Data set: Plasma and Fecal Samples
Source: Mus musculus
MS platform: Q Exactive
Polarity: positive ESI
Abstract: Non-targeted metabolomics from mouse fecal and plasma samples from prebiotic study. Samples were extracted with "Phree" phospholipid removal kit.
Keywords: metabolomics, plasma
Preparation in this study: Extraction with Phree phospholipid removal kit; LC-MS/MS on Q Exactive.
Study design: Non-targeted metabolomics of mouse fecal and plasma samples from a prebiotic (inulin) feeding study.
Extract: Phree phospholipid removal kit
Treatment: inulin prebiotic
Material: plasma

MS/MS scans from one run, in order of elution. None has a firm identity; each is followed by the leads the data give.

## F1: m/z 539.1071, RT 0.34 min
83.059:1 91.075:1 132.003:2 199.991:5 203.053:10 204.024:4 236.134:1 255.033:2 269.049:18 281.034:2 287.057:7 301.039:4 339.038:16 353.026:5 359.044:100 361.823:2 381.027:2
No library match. Formula candidates: C27H20N2NaO9+ (89% of fragment height). Neutral losses: C6H12O6 to 359.044.

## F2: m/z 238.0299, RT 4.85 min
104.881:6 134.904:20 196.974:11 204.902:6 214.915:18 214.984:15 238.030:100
Likely inorganic or metal-containing ion.

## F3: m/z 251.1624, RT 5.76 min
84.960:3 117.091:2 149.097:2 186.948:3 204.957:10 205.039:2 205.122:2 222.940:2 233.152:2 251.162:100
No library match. No formula scored well. Neutral losses: H2O to 233.152.

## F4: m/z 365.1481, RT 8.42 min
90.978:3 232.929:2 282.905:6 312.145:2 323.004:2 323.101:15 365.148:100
Best ion formula, uncertain: C19H22N2NaO4+.
Peaks: 312.145 = C16H21N2NaO3+•; 323.101 = C16H16N2NaO4+ (loss of C3H6); 365.148 = precursor

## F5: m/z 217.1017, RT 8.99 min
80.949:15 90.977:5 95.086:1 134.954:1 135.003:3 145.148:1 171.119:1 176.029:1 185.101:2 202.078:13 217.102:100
Composition C17H13+; not identified further. This ion alone may not settle the call.

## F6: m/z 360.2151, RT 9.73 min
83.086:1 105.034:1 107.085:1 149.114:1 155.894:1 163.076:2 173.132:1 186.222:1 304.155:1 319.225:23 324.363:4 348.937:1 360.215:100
Composition C19H31NNaO4+; not identified further. This ion alone may not settle the call.

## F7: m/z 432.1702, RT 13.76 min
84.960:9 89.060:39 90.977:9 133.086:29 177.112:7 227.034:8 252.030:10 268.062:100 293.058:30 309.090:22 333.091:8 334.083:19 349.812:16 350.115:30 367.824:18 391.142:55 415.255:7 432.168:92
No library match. No formula scored well. Fragments with one fitting formula: 133.086 C6H13O3+, 89.060 C4H9O2+.
